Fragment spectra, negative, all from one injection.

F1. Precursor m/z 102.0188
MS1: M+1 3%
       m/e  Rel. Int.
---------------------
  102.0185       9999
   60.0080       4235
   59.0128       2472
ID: Best ion formula, uncertain: C3H4NO3-. Estimated probability 0.83. Observed at 4.6 min. Energy setting: 40.
Fragment ions: m/z 59.0128 C2H3O2-; m/z 60.0080 CH2NO2-; m/z 102.0185 C3H4NO3- (precursor)

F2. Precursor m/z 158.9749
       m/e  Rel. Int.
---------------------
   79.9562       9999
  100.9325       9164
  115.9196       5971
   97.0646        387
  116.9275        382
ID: Likely inorganic or metal-containing ion. Estimated probability 0.80. The spectrum may be mixed. Observed at 4.6 min. Energy setting: 40.

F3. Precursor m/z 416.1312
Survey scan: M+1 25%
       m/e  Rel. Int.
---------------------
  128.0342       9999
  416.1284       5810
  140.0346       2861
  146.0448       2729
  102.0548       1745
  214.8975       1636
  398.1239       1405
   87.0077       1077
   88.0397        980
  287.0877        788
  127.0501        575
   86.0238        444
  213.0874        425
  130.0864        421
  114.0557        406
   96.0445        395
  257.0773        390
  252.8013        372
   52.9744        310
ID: C16H22N3O10-; most likely C16H23N3O10 as [M-H]-. No structure assigned. Estimated probability 0.83. Observed at 4.6 min. Energy setting: 40.
Fragment ions: m/z 86.0238 C3H4NO2-; m/z 87.0077 C3H3O3-; m/z 88.0397 C3H6NO2-; m/z 102.0548 C4H8NO2-; m/z 114.0557 C5H8NO2-; m/z 127.0501 C5H7N2O2-; m/z 128.0342 C5H6NO3-; m/z 130.0864 C6H12NO2-; m/z 140.0346 C6H6NO3-; m/z 146.0448 C5H8NO4-; m/z 213.0874 C9H13N2O4-; m/z 287.0877 C11H15N2O7-; m/z 416.1284 C16H22N3O10- (precursor)

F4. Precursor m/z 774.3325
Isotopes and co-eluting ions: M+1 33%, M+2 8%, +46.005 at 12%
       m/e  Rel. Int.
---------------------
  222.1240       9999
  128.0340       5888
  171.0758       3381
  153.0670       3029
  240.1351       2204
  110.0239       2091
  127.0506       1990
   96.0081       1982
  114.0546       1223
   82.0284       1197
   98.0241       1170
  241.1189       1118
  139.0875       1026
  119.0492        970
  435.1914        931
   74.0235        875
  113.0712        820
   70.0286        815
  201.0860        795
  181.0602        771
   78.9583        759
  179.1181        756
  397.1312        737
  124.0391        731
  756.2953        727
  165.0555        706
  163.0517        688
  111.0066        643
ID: Best ion formula, uncertain: C35H48N7O13-. A better scan would help confirm this. Estimated probability 0.76. Observed at 4.6 min. Energy setting: 40.
Fragment ions: m/z 70.0286 C3H4NO-; m/z 74.0235 C2H4NO2-; m/z 82.0284 C4H4NO-; m/z 96.0081 C4H2NO2-; m/z 98.0241 C4H4NO2-; m/z 110.0239 C5H4NO2-; m/z 113.0712 C5H9N2O-; m/z 114.0546 C5H8NO2-; m/z 119.0492 C8H7O-; m/z 124.0391 C6H6NO2-; m/z 127.0506 C5H7N2O2-; m/z 128.0340 C5H6NO3-; m/z 139.0875 C7H11N2O-; m/z 153.0670 C7H9N2O2-; m/z 165.0555 C9H9O3-; m/z 171.0758 C7H11N2O3-; m/z 179.1181 C10H15N2O-; m/z 181.0602 C8H9N2O3-; m/z 222.1240 C11H16N3O2-

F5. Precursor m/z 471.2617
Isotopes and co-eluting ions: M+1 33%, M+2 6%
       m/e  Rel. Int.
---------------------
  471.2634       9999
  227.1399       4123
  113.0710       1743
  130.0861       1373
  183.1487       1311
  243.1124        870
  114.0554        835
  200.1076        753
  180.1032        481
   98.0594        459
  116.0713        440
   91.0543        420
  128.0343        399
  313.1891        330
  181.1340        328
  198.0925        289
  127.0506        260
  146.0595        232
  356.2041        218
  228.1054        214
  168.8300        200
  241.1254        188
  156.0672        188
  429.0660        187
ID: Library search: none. No confident formula. By mass alone: 128.0343 C5H6NO3-, 116.0713 C5H10NO2-, 114.0554 C5H8NO2-, 113.0710 C5H9N2O-, 91.0543 C7H7-. Observed at 4.6 min. Energy setting: 40.

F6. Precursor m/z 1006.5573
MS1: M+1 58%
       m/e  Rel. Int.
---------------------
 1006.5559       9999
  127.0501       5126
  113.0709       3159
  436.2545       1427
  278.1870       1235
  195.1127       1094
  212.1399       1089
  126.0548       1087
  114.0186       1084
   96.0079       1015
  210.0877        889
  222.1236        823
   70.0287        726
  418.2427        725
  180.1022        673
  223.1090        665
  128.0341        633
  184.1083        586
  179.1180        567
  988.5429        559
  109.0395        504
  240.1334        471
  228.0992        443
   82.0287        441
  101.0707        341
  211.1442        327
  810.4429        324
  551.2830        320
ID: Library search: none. No confident formula. Losses from the precursor: H2O to 988.5429. By mass alone: 128.0341 C5H6NO3-, 114.0186 C4H4NO3-, 113.0709 C5H9N2O-, 109.0395 C5H5N2O-, 101.0707 C4H9N2O-, 70.0287 C3H4NO-. Observed at 4.6 min. Energy setting: 40.

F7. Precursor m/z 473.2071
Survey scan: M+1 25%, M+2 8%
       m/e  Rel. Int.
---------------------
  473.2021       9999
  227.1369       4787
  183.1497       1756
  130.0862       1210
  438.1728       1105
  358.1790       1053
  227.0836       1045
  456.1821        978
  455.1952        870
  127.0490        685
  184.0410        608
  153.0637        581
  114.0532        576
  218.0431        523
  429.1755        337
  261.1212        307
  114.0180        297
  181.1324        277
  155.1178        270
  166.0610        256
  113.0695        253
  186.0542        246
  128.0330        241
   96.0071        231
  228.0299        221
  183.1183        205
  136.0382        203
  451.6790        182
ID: Reads as magnesium adduct ion (MgC18H33N4O9-). Estimated probability 0.51. Observed at 4.6 min. Energy setting: 40.

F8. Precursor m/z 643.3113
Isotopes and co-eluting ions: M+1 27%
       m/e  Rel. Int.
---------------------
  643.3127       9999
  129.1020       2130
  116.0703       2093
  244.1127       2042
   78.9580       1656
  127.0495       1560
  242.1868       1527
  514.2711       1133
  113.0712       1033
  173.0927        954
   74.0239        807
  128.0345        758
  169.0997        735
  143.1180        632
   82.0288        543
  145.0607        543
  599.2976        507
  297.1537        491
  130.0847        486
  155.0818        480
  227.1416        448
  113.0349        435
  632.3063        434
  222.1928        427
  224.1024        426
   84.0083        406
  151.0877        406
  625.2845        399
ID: Best ion formula, uncertain: C28H47N6O9S-. Estimated probability 0.65. Observed at 4.6 min. Energy setting: 40.
Ranked candidates for C28H48N6O9S [M-H]-: CCC(C)C(NC(=O)C(CCSC)NC(=O)C1CCCN1C(=O)C(N)CCC(=O)O)C(=O)NCC(=O)NC(C(=O)O)C(C)C 19%; other 81%
Fragment ions: m/z 74.0239 C2H4NO2-; m/z 82.0288 C4H4NO-; m/z 84.0083 C3H2NO2-; m/z 113.0349 C4H5N2O2-; m/z 113.0712 C5H9N2O-; m/z 116.0703 C5H10NO2-; m/z 127.0495 C5H7N2O2-; m/z 128.0345 C5H6NO3-; m/z 129.1020 C6H13N2O-; m/z 143.1180 C7H15N2O-; m/z 145.0607 C5H9N2O3-; m/z 151.0877 C8H11N2O-; m/z 155.0818 C7H11N2O2-; m/z 169.0997 C13H13-; m/z 173.0927 C7H13N2O3-; m/z 222.1928 C8H24N5O2-; m/z 224.1024 C10H14N3O3-; m/z 227.1416 C16H19O-; m/z 514.2711 C24H40N3O9-; m/z 643.3127 C28H47N6O9S- (precursor)

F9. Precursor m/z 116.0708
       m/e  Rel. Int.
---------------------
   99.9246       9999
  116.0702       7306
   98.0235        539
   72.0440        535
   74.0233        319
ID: C5H10NO2-; most likely C5H11NO2 as [M-H]-. No structure assigned. The spectrum may be mixed. Observed at 4.6 min. Energy setting: 40.

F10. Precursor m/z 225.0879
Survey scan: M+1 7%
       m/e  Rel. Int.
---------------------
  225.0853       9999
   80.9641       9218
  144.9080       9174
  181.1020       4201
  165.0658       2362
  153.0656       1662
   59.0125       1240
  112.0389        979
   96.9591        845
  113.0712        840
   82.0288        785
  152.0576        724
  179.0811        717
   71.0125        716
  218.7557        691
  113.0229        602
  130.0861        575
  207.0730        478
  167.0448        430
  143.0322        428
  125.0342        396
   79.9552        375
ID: The ion is C10H13N2O4-. Observed at 4.6 min. Energy setting: 40.

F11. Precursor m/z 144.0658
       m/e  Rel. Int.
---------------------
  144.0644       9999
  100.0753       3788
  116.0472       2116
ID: Best ion formula, uncertain: C6H10NO3-. Estimated probability 0.60. The spectrum may be mixed. Observed at 4.6 min. Energy setting: 40.
Fragment ions: m/z 100.0753 C5H10NO-; m/z 144.0644 C6H10NO3- (precursor)

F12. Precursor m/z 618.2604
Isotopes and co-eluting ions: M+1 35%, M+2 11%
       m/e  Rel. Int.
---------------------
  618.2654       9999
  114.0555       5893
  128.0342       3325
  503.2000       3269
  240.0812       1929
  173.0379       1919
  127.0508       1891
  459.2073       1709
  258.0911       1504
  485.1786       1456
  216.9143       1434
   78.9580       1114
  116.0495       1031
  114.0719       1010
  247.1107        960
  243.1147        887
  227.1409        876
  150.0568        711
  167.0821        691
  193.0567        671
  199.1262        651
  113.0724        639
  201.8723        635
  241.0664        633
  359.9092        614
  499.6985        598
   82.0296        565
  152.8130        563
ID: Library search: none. No confident formula. By mass alone: 128.0342 C5H6NO3-, 116.0495 C8H6N-, 114.0555 C5H8NO2-, 113.0724 C5H9N2O-, 82.0296 C4H4NO-. Observed at 4.6 min. Energy setting: 40.

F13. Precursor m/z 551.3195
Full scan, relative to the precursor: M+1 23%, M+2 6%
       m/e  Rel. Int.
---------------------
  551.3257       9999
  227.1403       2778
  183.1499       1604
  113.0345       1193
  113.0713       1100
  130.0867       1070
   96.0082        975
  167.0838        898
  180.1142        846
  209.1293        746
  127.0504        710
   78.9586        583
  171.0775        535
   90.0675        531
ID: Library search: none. No confident formula. By mass alone: 113.0713 C5H9N2O-, 96.0082 C4H2NO2-. Observed at 4.6 min. Energy setting: 40.

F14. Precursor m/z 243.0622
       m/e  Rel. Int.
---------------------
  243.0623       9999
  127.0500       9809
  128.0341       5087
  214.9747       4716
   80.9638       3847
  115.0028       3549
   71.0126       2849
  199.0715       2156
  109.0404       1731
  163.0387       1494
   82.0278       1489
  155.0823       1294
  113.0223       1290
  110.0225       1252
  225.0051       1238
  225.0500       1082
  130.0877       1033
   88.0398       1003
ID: [M-H]- of C9H12N2O6; a weak lead is PyroGlu-Asp, O=C(O)CC(NC(=O)C1CCC(=O)N1)C(=O)O or something close to it. Likely class: Peptidomimetics. Estimated probability 0.60. Observed at 4.6 min. Energy setting: 40.
Ranked candidates for C9H12N2O6 [M-H]-: PyroGlu-Asp, O=C(O)CC(NC(=O)C1CCC(=O)N1)C(=O)O 60%; other 40%
Fragment ions: m/z 71.0126 C3H3O2-; m/z 82.0278 C4H4NO-; m/z 88.0398 C3H6NO2-; m/z 109.0404 C5H5N2O-; m/z 110.0225 C5H4NO2-; m/z 113.0223 C5H5O3-; m/z 115.0028 C4H3O4-; m/z 127.0500 C5H7N2O2-; m/z 128.0341 C5H6NO3-; m/z 155.0823 C7H11N2O2-; m/z 199.0715 C8H11N2O4-; m/z 225.0500 C9H9N2O5-; m/z 243.0623 C9H11N2O6- (precursor)

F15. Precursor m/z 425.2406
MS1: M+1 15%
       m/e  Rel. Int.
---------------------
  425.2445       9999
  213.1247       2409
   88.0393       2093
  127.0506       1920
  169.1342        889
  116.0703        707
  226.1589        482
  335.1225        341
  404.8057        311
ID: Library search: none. Formula candidates: C20H33N4O6- (score 0.22, explains 86%). By mass alone: 169.1342 C9H17N2O-, 116.0703 C5H10NO2-, 88.0393 C3H6NO2-. Observed at 4.6 min. Energy setting: 40.

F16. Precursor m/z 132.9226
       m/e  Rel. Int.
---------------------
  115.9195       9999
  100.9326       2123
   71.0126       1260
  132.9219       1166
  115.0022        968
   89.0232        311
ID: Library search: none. No confident formula. Observed at 4.6 min. Energy setting: 40.

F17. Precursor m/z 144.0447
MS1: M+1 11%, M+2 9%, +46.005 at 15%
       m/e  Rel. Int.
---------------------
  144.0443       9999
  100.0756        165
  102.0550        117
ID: C9H6NO-; most likely C9H7NO as [M-H]-. No structure assigned. Observed at 4.7 min. Energy setting: 40.

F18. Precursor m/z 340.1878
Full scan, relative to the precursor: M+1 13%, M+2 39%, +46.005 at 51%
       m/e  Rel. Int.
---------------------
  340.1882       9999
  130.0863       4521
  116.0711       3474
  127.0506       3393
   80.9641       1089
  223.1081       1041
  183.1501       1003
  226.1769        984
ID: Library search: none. Formula candidates: C16H26N3O5- (score 0.46, explains 79%). By mass alone: 116.0711 C5H10NO2-. Observed at 4.7 min. Energy setting: 40.

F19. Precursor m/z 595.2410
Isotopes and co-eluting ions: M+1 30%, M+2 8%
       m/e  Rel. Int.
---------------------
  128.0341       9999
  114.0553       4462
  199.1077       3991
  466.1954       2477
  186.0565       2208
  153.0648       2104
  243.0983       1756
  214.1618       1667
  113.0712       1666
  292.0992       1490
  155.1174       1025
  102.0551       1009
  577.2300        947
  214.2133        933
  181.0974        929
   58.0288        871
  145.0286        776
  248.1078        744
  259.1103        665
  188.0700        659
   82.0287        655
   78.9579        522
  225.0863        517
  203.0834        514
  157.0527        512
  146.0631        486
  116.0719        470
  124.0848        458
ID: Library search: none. No confident formula. Losses from the precursor: C5H7NO3 to 466.1954. By mass alone: 128.0341 C5H6NO3-, 114.0553 C5H8NO2-, 113.0712 C5H9N2O-, 102.0551 C4H8NO2-, 58.0288 C2H4NO-. Observed at 4.7 min. Energy setting: 40.
